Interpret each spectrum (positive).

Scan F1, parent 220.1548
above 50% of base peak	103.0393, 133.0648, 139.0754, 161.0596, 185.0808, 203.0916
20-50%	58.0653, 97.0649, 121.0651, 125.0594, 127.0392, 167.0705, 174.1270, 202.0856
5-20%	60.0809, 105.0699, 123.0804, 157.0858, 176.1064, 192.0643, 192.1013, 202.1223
Likely formula C10H22NO4 ([M]+, ion C10H22NO4+). It comes off at 145 s.

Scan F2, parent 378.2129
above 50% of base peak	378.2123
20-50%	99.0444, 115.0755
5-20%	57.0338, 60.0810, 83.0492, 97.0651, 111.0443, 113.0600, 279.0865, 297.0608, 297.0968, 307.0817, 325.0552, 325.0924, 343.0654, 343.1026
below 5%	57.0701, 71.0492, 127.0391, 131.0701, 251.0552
Best ion formula, uncertain: C17H32NO8+. Confidence 0.57. It comes off at 145 s.
Peaks: 57.0338 C3H5O+; 57.0701 C4H9+; 60.0810 C3H10N+; 71.0492 C4H7O+; 83.0492 C5H7O+; 97.0651 C6H9O+; 99.0444 C5H7O2+; 111.0443 C6H7O2+; 113.0600 C6H9O2+; 115.0755 C6H11O2+; 127.0391 C6H7O3+; 131.0701 C6H11O3+; 378.2123 precursor

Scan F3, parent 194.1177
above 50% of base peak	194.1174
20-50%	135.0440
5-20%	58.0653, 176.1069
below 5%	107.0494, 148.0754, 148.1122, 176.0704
Tentatively (4-carboxyphenyl)methyl-trimethylazanium, C[N+](C)(C)Cc1ccc(C(=O)O)cc1 or a related isomer (C11H16NO2, [M]+). Confidence 0.52. It comes off at 142 s.
Peaks: 58.0653 C3H8N+; 107.0494 C7H7O+ (C4H9NO lost); 135.0440 C8H7O2+ (C3H9N lost); 148.1122 C10H14N+ (CH2O2 lost); 176.1069 C11H14NO+ (H2O lost); 194.1174 precursor
Structure candidates for C11H16NO2 [M]+, most likely first: (4-carboxyphenyl)methyl-trimethylazanium, C[N+](C)(C)Cc1ccc(C(=O)O)cc1 0.34; (3-carboxyphenyl)methyl-trimethylazanium, C[N+](C)(C)Cc1cccc(C(=O)O)c1 0.06; other 0.60

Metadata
Study organism: Cyanobacteria
Instrument: Q Exactive
Preparation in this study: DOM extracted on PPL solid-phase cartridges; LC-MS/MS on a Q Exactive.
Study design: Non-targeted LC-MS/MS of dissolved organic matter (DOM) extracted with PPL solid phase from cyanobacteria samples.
Material: dissolved organic matter PPL extract
Extract: PPL solid phase extraction
Title: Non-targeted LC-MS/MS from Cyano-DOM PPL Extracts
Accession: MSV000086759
